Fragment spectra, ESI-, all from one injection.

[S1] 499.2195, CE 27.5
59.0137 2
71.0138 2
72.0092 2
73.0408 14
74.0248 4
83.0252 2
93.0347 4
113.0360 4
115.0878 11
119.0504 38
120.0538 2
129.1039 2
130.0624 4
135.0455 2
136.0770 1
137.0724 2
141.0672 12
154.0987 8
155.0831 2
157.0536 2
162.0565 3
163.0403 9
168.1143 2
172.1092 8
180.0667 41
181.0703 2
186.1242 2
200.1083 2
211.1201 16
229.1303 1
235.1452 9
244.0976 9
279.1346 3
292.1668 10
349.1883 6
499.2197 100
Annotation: Likely formula C25H32N4O7 ([M-H]-, ion C25H31N4O7-).
Fragment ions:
71.0138 C3H3O2-
72.0092 C2H2NO2-
73.0408 C2H5N2O-
74.0248 C2H4NO2-
93.0347 C6H5O-
113.0360 C4H5N2O2-
115.0878 C5H11N2O-
119.0504 C8H7O-
129.1039 C6H13N2O-
130.0624 C4H8N3O2-
135.0455 C8H7O2-
137.0724 C7H9N2O-
141.0672 C6H9N2O2-
154.0987 C7H12N3O-
155.0831 C7H11N2O2-
162.0565 C9H8NO2-
163.0403 C9H7O3-
168.1143 C8H14N3O-
172.1092 C7H14N3O2-
180.0667 C9H10NO3-
186.1242 C8H16N3O2-
200.1083 C13H14NO-
235.1452 C13H19N2O2-
244.0976 C14H14NO3-
279.1346 C14H19N2O4-
292.1668 C15H22N3O3-
349.1883 C17H25N4O4-
499.2197 precursor

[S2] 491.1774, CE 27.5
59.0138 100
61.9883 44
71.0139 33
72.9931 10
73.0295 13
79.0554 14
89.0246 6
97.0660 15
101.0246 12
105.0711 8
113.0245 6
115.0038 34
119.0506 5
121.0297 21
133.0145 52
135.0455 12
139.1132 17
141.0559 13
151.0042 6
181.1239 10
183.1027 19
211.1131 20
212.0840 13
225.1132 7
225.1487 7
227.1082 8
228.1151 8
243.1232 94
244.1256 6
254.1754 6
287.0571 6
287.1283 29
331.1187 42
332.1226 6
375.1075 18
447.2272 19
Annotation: Ion formula probably C21H31O13-.
Fragment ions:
59.0138 C2H3O2-
71.0139 C3H3O2-
72.9931 C2HO3-
73.0295 C3H5O2-
79.0554 C6H7-
89.0246 C3H5O3-
97.0660 C6H9O-
101.0246 C4H5O3-
105.0711 C8H9-
113.0245 C5H5O3-
115.0038 C4H3O4-
119.0506 C8H7O-
121.0297 C7H5O2-
133.0145 C4H5O5-
135.0455 C8H7O2-
139.1132 C9H15O-
141.0559 C7H9O3-
181.1239 C11H17O2-
183.1027 C10H15O3-
211.1131 C15H15O-
212.0840 C14H12O2-•
225.1132 C12H17O4-
227.1082 C15H15O2-
243.1232 C12H19O5-
331.1187 C18H19O6-
375.1075 C19H19O8-

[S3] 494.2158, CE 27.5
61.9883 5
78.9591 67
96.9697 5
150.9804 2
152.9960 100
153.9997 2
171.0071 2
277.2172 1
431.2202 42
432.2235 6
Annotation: Likely formula C21H38NO10P ([M-H]-, ion C21H37NO10P-). Likely class: Glycerophospholipids.
Fragment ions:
78.9591 O3P-
96.9697 H2O4P-
152.9960 C3H6O5P-

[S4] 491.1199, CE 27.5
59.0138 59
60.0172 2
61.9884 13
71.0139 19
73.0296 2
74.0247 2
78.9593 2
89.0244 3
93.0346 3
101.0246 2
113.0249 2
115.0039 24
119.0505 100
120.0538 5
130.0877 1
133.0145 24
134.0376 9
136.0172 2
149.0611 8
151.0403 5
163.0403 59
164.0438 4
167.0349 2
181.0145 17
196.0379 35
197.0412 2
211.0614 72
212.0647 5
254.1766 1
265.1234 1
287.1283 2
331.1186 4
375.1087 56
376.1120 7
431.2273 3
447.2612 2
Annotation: By mass alone: 115.0039 C4H3O4-, 71.0139 C3H3O2-, 59.0138 C2H3O2-. Ranked ion formulas (unconfirmed): C24H19N4O8-, score 0.08. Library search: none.

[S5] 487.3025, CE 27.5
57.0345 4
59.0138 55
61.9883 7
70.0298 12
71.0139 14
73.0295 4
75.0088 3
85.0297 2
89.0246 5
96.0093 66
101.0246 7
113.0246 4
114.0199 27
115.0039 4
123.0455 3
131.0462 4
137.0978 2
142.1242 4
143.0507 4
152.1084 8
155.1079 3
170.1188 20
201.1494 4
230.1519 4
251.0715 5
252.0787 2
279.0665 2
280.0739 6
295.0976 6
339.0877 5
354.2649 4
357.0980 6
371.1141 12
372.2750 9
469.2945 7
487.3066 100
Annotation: Mass differences fit H2O to 469.2945. Ranked ion formulas (unconfirmed): C24H43N2O8-, score 0.59. Top candidate: [M-H]- of C24H44N2O8. Under C24H43N2O8-: fragments: 469.2945 C24H41N2O7-, 372.2750 C20H38NO5-, 354.2649 C20H36NO4-, 251.0715 C16H11O3-, 201.1494 C11H21O3-, 170.1188 C9H16NO2-, 155.1079 C9H15O2-, 152.1084 C9H14NO-, 143.0507 C10H7O-, 142.1242 C8H16NO-, 131.0462 C4H7N2O3-, 123.0455 C7H7O2-, 115.0039 C4H3O4-, 114.0199 C4H4NO3-, 113.0246 C5H5O3-, 101.0246 C4H5O3-, 96.0093 C4H2NO2-, 89.0246 C3H5O3-, 75.0088 C2H3O3-, 73.0295 C3H5O2-, 71.0139 C3H3O2-, 70.0298 C3H4NO-, 59.0138 C2H3O2-, 57.0345 C3H5O-. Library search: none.

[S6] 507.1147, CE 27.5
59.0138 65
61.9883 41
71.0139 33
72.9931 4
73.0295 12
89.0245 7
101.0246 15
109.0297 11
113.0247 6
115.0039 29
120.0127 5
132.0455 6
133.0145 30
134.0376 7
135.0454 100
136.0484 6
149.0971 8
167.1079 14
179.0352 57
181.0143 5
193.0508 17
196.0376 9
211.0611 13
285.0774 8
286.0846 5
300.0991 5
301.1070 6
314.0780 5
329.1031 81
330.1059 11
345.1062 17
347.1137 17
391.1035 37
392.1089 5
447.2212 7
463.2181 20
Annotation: Ion formula probably C23H23O13-.
Fragment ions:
59.0138 C2H3O2-
71.0139 C3H3O2-
72.9931 C2HO3-
73.0295 C3H5O2-
89.0245 C3H5O3-
101.0246 C4H5O3-
109.0297 C6H5O2-
113.0247 C5H5O3-
115.0039 C4H3O4-
133.0145 C4H5O5-
135.0454 C8H7O2-
149.0971 C10H13O-
167.1079 C10H15O2-
179.0352 C9H7O4-
181.0143 C8H5O5-
193.0508 C10H9O4-
211.0611 C10H11O5-
285.0774 C16H13O5-
329.1031 C18H17O6-
347.1137 C18H19O7-
391.1035 C19H19O9-

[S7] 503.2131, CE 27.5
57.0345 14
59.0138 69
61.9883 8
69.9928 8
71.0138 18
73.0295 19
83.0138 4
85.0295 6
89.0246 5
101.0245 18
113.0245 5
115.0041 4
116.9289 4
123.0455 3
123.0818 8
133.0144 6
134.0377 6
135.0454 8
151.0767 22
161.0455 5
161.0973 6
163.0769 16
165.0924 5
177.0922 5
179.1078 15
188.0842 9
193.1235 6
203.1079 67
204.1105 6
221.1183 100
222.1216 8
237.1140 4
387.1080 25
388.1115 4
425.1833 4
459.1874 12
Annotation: Ion formula probably C23H35O12-.
Fragment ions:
57.0345 C3H5O-
59.0138 C2H3O2-
71.0138 C3H3O2-
73.0295 C3H5O2-
83.0138 C4H3O2-
85.0295 C4H5O2-
89.0246 C3H5O3-
101.0245 C4H5O3-
113.0245 C5H5O3-
115.0041 C4H3O4-
123.0818 C8H11O-
133.0144 C4H5O5-
135.0454 C8H7O2-
151.0767 C9H11O2-
161.0455 C6H9O5-
161.0973 C11H13O-
163.0769 C10H11O2-
165.0924 C10H13O2-
177.0922 C11H13O2-
179.1078 C11H15O2-
193.1235 C12H17O2-
203.1079 C13H15O2-
221.1183 C13H17O3-
387.1080 C20H19O8-
459.1874 C21H31O11- (C2H4O lost)

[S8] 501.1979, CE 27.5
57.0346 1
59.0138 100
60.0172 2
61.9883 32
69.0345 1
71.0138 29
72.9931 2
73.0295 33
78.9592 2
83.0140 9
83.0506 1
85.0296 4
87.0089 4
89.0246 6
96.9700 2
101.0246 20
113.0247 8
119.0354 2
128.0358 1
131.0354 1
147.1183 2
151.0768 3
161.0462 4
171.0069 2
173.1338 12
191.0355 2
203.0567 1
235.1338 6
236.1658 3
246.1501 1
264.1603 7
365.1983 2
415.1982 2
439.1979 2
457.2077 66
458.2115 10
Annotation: Mass differences fit CO2 to 457.2077. By mass alone: 173.1338 C13H17-, 113.0247 C5H5O3-, 101.0246 C4H5O3-, 89.0246 C3H5O3-, 83.0140 C4H3O2-, 73.0295 C3H5O2-, 71.0138 C3H3O2-, 59.0138 C2H3O2-. No formula scored well. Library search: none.

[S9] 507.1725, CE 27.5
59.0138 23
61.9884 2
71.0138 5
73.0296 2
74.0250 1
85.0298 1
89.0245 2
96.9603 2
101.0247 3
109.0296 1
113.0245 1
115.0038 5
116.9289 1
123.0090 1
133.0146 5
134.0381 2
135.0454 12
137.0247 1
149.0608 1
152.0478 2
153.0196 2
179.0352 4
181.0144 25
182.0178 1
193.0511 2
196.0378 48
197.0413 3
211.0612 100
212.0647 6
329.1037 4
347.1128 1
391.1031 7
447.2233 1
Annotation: By mass alone: 59.0138 C2H3O2-. Ranked ion formulas (unconfirmed): C22H27N4O10-, score 0.14. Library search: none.

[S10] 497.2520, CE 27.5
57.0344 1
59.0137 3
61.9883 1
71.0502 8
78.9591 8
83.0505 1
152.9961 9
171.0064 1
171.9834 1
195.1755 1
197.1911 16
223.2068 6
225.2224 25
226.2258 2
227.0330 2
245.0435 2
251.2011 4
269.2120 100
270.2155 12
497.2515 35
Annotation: A weak lead: LPG 16:1;O, C22H43O10P, [M-H]-.
Fragment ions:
71.0502 C4H7O-
78.9591 O3P-
152.9961 C3H6O5P-
197.1911 C13H25O-
223.2068 C15H27O-
225.2224 C15H29O-
269.2120 C16H29O3-
497.2515 precursor

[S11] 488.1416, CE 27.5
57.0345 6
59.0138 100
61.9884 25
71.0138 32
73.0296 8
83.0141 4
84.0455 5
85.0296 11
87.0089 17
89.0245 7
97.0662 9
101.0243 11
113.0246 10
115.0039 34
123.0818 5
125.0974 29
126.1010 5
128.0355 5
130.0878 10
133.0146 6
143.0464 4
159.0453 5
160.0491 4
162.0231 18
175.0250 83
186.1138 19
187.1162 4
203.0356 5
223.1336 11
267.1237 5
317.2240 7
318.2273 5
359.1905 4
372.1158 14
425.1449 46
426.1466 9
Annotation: Ranked ion formulas (unconfirmed): C20H26NO13-, score 0.80; C21H30NO8S2-, score 0.08. Under C20H26NO13-: assigned ions: 372.1158 C12H22NO12-, 267.1237 C14H19O5-, 223.1336 C13H19O3-, 203.0356 C11H7O4-, 186.1138 C9H16NO3-, 175.0250 C6H7O6-, 159.0453 C10H7O2-, 133.0146 C4H5O5-, 130.0878 C6H12NO2-, 128.0355 C5H6NO3-, 125.0974 C8H13O-, 123.0818 C8H11O-, 115.0039 C4H3O4-, 113.0246 C5H5O3-, 101.0243 C4H5O3-, 97.0662 C6H9O-, 89.0245 C3H5O3-, 87.0089 C3H3O3-, 85.0296 C4H5O2-, 84.0455 C4H6NO-, 83.0141 C4H3O2-, 73.0296 C3H5O2-, 71.0138 C3H3O2-, 59.0138 C2H3O2-, 57.0345 C3H5O-. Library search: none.

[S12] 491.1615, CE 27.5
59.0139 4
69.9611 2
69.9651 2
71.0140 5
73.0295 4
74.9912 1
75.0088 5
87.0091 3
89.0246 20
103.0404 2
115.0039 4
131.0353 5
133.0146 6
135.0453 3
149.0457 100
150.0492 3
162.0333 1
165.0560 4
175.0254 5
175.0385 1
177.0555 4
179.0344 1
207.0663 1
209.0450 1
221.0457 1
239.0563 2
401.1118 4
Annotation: By mass alone: 89.0246 C3H5O3-. Ranked ion formulas (unconfirmed): C18H27N4O12-, score 0.11. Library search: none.

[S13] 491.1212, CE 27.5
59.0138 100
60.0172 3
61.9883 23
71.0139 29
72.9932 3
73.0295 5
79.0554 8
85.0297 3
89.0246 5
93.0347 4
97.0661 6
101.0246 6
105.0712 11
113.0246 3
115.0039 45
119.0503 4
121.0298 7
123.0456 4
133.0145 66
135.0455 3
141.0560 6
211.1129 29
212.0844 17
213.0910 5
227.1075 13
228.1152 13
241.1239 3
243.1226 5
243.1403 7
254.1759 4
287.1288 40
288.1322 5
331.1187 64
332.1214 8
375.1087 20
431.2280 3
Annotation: By mass alone: 141.0560 C7H9O3-, 115.0039 C4H3O4-, 105.0712 C8H9-, 101.0246 C4H5O3-, 97.0661 C6H9O-, 79.0554 C6H7-, 73.0295 C3H5O2-, 71.0139 C3H3O2-, 59.0138 C2H3O2-. No formula scored well. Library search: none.

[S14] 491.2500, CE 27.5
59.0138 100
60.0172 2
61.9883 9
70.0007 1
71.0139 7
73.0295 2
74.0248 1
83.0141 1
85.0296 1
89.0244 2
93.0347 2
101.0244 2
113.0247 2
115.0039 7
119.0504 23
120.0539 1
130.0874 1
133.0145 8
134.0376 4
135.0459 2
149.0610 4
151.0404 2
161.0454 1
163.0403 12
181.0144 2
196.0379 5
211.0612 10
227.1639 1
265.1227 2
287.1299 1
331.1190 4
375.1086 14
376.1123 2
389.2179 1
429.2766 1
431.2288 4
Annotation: Ion formula probably C23H39O11-.
Fragment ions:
59.0138 C2H3O2-
71.0139 C3H3O2-
115.0039 C4H3O4-
119.0504 C8H7O-
133.0145 C4H5O5-
163.0403 C9H7O3-
211.0612 C10H11O5-

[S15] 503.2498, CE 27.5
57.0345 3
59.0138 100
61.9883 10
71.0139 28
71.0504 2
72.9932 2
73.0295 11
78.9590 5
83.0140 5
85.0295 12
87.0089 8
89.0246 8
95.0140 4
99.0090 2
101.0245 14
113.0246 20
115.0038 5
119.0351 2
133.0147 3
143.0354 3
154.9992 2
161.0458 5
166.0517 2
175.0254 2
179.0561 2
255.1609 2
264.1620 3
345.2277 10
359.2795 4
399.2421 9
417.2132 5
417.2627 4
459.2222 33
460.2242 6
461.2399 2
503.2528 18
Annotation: Likely formula C24H40O11 ([M-H]-, ion C24H39O11-).
Fragment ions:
59.0138 C2H3O2-
71.0139 C3H3O2-
73.0295 C3H5O2-
83.0140 C4H3O2-
85.0295 C4H5O2-
87.0089 C3H3O3-
89.0246 C3H5O3-
95.0140 C5H3O2-
101.0245 C4H5O3-
113.0246 C5H5O3-
115.0038 C4H3O4-
161.0458 C6H9O5-
345.2277 C18H33O6-
417.2132 C20H33O9- (C4H6O2 lost)
459.2222 C22H35O10- (C2H4O lost)
503.2528 precursor

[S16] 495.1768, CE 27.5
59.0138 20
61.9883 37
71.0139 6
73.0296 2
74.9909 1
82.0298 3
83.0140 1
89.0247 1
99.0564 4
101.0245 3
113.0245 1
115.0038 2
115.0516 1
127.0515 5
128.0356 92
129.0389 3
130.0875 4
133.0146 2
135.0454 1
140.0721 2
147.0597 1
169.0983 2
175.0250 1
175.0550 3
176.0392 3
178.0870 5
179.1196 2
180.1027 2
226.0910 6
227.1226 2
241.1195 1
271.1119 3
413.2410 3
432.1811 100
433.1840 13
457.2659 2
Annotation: By mass alone: 128.0356 C5H6NO3-, 71.0139 C3H3O2-, 59.0138 C2H3O2-. Ranked ion formulas (unconfirmed): C18H31N4O10S-, score 0.21. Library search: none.

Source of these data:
Organism listed for the study: Carica papaya
Acquired on: Q Exactive
Dataset: Reference metabolome of Carica papaya, several tissues, redundant spectra removed
